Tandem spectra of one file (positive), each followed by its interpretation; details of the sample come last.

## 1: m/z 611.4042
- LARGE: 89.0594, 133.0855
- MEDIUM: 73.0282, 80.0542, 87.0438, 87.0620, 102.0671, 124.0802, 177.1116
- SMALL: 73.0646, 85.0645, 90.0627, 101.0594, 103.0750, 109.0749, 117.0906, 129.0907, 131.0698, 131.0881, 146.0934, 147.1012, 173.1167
Low-mass fragments fit 147.1012 C7H15O3+, 133.0855 C6H13O3+, 129.0907 C7H13O2+, 103.0750 C5H11O2+, 101.0594 C5H9O2+, 89.0594 C4H9O2+, 87.0438 C4H7O2+, 85.0645 C5H9O+, 73.0646 C4H9O+, 73.0282 C3H5O2+. Commonly read as 133.0855 (polyethylene glycol unit), 89.0594 (polyethylene glycol unit), though other structures fit. No formula scored well. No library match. RT = 27.7 min

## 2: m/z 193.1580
- LARGE: 46.0650, 59.0490 [C3H7O+], 193.1581 [precursor]
- MEDIUM: 57.0333 [C3H5O+], 57.0697 [C4H9+], 73.0281, 133.1007 [C10H13+], 135.1164 [C10H15+], 147.1164 [C11H15+], 167.0553, 175.1113, 175.1476 [C13H19+]
- SMALL: 81.0696 [C6H9+], 87.0438, 93.0694 [C7H9+], 95.0852 [C7H11+], 105.0695 [C8H9+], 109.1009 [C8H13+], 119.0852 [C9H11+], 135.0799 [C9H11O+], 137.0593, 151.1113 [C10H15O+]
Likely formula C13H20O ([M+H]+, ion C13H21O+). Confidence 0.80. RT = 27.7 min

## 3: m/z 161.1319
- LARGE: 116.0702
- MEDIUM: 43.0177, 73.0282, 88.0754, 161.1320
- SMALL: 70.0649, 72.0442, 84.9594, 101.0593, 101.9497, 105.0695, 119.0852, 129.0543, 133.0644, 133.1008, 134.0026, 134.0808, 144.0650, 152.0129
Ion formula probably C12H17+. This spectrum alone may not be enough to confirm it. Much of the strong signal is not assigned to this ion. RT = 27.7 min

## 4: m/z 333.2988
- LARGE: 57.0697 [C4H9+], 71.0853 [C5H11+], 89.0594, 227.2000
- MEDIUM: 85.1008 [C6H13+], 87.0437 [C4H7O2+], 151.0961 [C6H15O4+], 228.2031
- SMALL: 59.0490, 69.0697, 73.0282 [C3H5O2+], 99.1166, 107.0699, 133.0855
Ion formula C19H41O4+; adduct and structure open. Likely class: Organooxygen compounds. Confidence 0.98. RT = 27.7 min

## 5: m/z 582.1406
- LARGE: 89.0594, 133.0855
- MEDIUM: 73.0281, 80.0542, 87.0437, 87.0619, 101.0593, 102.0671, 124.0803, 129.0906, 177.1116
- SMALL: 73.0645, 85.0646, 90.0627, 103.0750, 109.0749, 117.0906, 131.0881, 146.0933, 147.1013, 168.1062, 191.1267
Formula candidates: C29H28NO10S+ 0.51; C23H29NNaO15+ 0.43. The first would be C29H27NO10S as [M+H]+. Under C29H28NO10S+: assigned ions: 177.1116 C8H17O4+, 147.1013 C7H15O3+, 133.0855 C6H13O3+, 131.0881 C7H15S+, 129.0906 C7H13O2+, 117.0906 C6H13O2+, 103.0750 C5H11O2+, 101.0593 C5H9O2+, 89.0594 C4H9O2+, 87.0437 C4H7O2+, 85.0646 C5H9O+, 73.0645 C4H9O+, 73.0281 C3H5O2+. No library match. RT = 27.7 min

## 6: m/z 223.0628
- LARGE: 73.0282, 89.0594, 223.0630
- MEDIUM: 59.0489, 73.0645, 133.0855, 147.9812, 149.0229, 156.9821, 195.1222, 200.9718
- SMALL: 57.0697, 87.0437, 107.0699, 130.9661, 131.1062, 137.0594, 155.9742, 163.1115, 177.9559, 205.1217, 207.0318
Low-mass fragments fit 133.0855 C6H13O3+, 89.0594 C4H9O2+, 87.0437 C4H7O2+, 73.0645 C4H9O+, 73.0282 C3H5O2+, 59.0489 C3H7O+. Commonly read as 133.0855 (polyethylene glycol unit), 89.0594 (polyethylene glycol unit), though other structures fit. No formula scored well. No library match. RT = 27.7 min

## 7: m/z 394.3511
- LARGE: 87.0438 [C4H7O2+], 89.0594, 227.2000
- MEDIUM: 57.0697 [C4H9+], 59.0489 [C3H7O+], 71.0854 [C5H11+], 74.0962, 85.1010 [C6H13+], 133.0855, 195.1221 [C8H19O5+], 228.2034
- SMALL: 57.0333 [C3H5O+], 69.0697 [C5H9+], 75.0996, 81.0697, 95.0854 [C7H11+], 101.0594, 109.1010, 177.1115, 199.1686 [C12H23O2+], 293.0674, 349.2934 [C19H41O5+]
Ion formula probably C21H48NO5+. Confidence 0.84. RT = 27.7 min

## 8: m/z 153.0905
- LARGE: 43.0177 [C2H3O+], 95.0488 [C6H7O+], 107.0851 [C8H11+], 126.0138, 153.0906 [precursor]
- MEDIUM: 45.0334 [C2H5O+], 59.0490 [C3H7O+], 71.0489 [C4H7O+], 81.0696 [C6H9+], 93.0695 [C7H9+], 95.0852 [C7H11+], 97.0644 [C6H9O+], 109.0645 [C7H9O+], 109.1008 [C8H13+], 110.0675, 111.0801 [C7H11O+], 111.9680, 125.0594 [C7H9O2+], 125.0958 [C8H13O+], 129.9786, 135.0801 [C9H11O+], 135.1165
Likely formula C9H12O2 ([M+H]+, ion C9H13O2+). Confidence 0.94. RT = 27.8 min

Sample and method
Species: Archangium primigenium
Mass spectrometer: Orbitrap Fusion
Method: Orbitrap Fusion
Dataset: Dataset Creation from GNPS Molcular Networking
Tags: Archangium
MassIVE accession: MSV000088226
